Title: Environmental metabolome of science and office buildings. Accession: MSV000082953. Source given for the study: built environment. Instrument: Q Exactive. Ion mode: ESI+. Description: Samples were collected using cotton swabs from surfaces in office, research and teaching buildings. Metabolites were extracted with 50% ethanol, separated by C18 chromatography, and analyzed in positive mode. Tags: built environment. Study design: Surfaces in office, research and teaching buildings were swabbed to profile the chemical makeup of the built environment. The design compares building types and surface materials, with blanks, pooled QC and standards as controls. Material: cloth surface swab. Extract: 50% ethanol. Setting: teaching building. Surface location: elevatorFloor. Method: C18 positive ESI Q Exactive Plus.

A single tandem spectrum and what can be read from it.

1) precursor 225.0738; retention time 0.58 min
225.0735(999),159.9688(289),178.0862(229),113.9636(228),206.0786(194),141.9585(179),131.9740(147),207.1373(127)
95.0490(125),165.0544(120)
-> Tentative composition C9H14NaO5+. This ion alone may not settle the call.
